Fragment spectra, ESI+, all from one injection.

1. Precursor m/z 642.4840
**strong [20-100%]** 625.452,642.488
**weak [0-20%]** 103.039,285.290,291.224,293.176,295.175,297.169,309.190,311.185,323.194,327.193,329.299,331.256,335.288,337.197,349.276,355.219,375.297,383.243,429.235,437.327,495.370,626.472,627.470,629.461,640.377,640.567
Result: Small ions: 103.039 C4H7O3+. No formula scored well. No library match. tR 29.9 min.

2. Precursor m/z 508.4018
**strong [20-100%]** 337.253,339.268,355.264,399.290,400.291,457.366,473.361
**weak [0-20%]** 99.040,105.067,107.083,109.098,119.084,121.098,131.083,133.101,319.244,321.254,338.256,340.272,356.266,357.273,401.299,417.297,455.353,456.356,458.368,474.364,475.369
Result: Likely formula C30H50O5 ([M+NH4]+, ion C30H54NO5+). Some main peaks are unassigned, so the spectrum may be mixed. tR 29.5 min.

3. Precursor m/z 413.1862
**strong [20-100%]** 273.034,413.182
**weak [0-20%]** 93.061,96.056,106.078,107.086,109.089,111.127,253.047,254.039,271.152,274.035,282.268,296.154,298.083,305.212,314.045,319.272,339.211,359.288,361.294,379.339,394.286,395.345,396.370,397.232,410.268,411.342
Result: Tentative composition C22H31NaO4P+. Some main peaks are unassigned, so the spectrum may be mixed. tR 29.6 min.

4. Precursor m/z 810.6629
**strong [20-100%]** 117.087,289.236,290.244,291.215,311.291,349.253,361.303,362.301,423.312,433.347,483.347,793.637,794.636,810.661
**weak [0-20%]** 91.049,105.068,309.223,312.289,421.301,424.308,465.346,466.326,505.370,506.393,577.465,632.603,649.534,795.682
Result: Tentative composition C51H88NO6+. (p = 0.54). tR 30.1 min.
Peak formulas, by exact mass: m/z 810.661 C51H88NO6+ (precursor); m/z 794.636 C50H84NO6+ loss of CH4; m/z 793.637 C51H85O6+ loss of NH3; m/z 649.534 C39H71NO6+•; m/z 632.603 C41H78NO3+ loss of C10H10O3; m/z 577.465 C39H61O3+; m/z 483.347 C31H47O4+; m/z 466.326 C27H46O6+•; m/z 465.346 C27H47NO5+•; m/z 433.347 C31H45O+; m/z 424.308 C24H42NO5+; m/z 423.312 C25H43O5+; m/z 421.301 C28H39NO2+•; m/z 349.253 C25H33O+; m/z 312.289 C19H38NO2+; m/z 309.223 C22H29O+; m/z 291.215 C15H31O5+; m/z 289.236 C16H33O4+

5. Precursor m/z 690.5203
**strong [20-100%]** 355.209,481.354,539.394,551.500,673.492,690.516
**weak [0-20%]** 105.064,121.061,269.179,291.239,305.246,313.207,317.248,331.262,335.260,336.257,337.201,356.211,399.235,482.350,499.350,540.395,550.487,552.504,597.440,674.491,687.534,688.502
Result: Tentative composition C37H72NO10+. (p = 0.51). tR 29.7 min.
Peak formulas, by exact mass: m/z 690.516 C37H72NO10+ (precursor); m/z 673.492 C37H69O10+ loss of NH3; m/z 597.440 C34H61O8+ loss of C3H11NO2; m/z 551.500 C35H67O4+ loss of C2H5NO6; m/z 550.487 C34H64NO4+ loss of C3H8O6; m/z 499.350 C24H51O10+ loss of C13H21N; m/z 355.209 C26H27O+; m/z 337.201 C19H29O5+; m/z 335.260 C21H35O3+; m/z 331.262 C22H35O2+; m/z 317.248 C21H33O2+; m/z 305.246 C20H33O2+; m/z 269.179 C18H23NO+•

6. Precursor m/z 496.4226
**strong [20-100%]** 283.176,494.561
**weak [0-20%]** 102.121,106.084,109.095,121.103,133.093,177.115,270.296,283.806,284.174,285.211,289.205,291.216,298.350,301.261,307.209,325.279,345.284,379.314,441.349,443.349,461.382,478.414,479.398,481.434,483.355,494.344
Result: Likely formula C26H54O7 ([M+NH4]+, ion C26H58NO7+). (p = 0.75). tR 29.9 min.
Structure candidates for C26H54O7 [M+NH4]+, most likely first: 3,6,9,12,15,18-Hexaoxadotriacontan-1-ol, CCCCCCCCCCCCCCOCCOCCOCCOCCOCCOCCO (0.42); not listed (0.58)
Peak formulas, by exact mass: m/z 283.176 C12H27O7+

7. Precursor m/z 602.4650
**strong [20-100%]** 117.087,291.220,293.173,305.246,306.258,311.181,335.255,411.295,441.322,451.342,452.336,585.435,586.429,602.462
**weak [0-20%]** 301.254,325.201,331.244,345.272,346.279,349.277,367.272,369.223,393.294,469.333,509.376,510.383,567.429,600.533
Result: Mass differences fit NH3 to 585.435, H2O + NH3 to 567.429. No formula scored well. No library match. tR 30.1 min.

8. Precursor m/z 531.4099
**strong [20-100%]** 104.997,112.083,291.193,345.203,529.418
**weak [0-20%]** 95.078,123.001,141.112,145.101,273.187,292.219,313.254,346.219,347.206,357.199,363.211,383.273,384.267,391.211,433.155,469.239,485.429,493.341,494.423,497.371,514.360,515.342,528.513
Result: Likely CCCCCCCCCCCCOC(=O)CCSCCC(=O)OCCCCCCC(O)CCCCC or a close isomer (C30H58O5S, [M+H]+). tR 29.9 min.

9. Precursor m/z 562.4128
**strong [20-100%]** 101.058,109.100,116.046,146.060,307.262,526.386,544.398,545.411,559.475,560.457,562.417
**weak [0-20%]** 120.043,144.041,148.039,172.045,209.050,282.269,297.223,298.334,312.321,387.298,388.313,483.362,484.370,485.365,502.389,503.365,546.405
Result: Mass differences fit H2O to 544.398, C2H4O2 to 502.389. No formula scored well. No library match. tR 30.1 min.

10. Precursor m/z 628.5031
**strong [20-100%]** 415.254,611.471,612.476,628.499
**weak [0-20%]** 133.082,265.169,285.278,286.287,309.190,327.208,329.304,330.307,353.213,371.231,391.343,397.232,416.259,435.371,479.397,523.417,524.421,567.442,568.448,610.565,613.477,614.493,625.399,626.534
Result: [M+NH4]+ of C32H66O10; a weak lead is CCCCCCCCCCCCCCOCCOCCOCCOCCOCCOCCOCCOCCOCCO or something close to it. Likely class: Organooxygen compounds. (p = 0.53). tR 30.3 min.
Structure candidates for C32H66O10 [M+NH4]+, most likely first: CCCCCCCCCCCCCCOCCOCCOCCOCCOCCOCCOCCOCCOCCO (0.53); not listed (0.47)
Peak formulas, by exact mass: m/z 628.499 C32H70NO10+ (precursor); m/z 611.471 C32H67O10+ loss of NH3; m/z 415.254 C18H39O10+; m/z 371.231 C16H35O9+; m/z 329.304 C20H41O3+; m/z 285.278 C18H37O2+

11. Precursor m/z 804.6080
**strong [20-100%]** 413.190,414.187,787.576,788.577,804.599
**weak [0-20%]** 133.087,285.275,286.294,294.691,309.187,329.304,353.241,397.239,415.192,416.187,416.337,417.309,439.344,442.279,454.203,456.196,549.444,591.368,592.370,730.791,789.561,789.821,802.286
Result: Tentative composition C40H86NO14+. tR 29.8 min.

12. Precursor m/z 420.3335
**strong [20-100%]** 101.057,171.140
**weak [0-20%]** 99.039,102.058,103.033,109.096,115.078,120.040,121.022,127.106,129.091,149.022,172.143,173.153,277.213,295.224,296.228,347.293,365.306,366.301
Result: Tentative composition C22H46NO6+. Some main peaks are unassigned, so the spectrum may be mixed. tR 29.7 min.

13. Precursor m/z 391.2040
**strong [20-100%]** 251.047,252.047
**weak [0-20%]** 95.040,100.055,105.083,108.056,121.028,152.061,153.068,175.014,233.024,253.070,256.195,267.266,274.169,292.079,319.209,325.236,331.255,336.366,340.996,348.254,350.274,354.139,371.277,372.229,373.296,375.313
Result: Likely Isodecyl diphenyl phosphate, CC(C)CCCCCCCOP(=O)(Oc1ccccc1)Oc1ccccc1 or a close isomer (C22H31O4P, [M+H]+). Likely class: Organic phosphoric acids and derivatives. (p = 0.75). tR 29.6 min.
Structure candidates for C22H31O4P [M+H]+, most likely first: Isodecyl diphenyl phosphate, CC(C)CCCCCCCOP(=O)(Oc1ccccc1)Oc1ccccc1 (0.43); decyl diphenyl phosphate, CCCCCCCCCCOP(=O)(Oc1ccccc1)Oc1ccccc1 (0.05); 3,7-dimethyloctyl diphenyl phosphate, CC(C)CCCC(C)CCOP(=O)(Oc1ccccc1)Oc1ccccc1 (0.04); not listed (0.48)
Peak formulas, by exact mass: m/z 251.047 C12H12O4P+ loss of C10H20; m/z 153.068 C5H14O3P+

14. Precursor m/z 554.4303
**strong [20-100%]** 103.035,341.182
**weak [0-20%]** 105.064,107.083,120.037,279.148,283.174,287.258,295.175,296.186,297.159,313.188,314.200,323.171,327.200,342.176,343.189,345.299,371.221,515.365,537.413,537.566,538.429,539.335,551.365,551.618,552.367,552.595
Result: Formula candidates: C28H60NO9+ 0.24. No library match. tR 29.6 min.

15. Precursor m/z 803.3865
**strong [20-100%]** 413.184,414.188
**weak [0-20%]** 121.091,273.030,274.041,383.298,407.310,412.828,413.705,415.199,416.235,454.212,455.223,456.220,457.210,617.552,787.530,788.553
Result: Tentative composition C44H62NaO8P2+. (p = 0.65). tR 29.7 min.
Structure candidates for C22H31O4P [2M+Na]+, most likely first: Isodecyl diphenyl phosphate, CC(C)CCCCCCCOP(=O)(Oc1ccccc1)Oc1ccccc1 (0.30); decyl diphenyl phosphate, CCCCCCCCCCOP(=O)(Oc1ccccc1)Oc1ccccc1 (0.05); not listed (0.65)

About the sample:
Organism or sample type: Bacillus velezensis
Acquired on: micrOTOF-Q II
Preparation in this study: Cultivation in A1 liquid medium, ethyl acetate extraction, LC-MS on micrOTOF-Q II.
Medium: A1 liquid medium
Material: culture extract
Extract: ethyl acetate
Project: Dataset Creation from GNPS Molcular Networking - LOTE03
Accession: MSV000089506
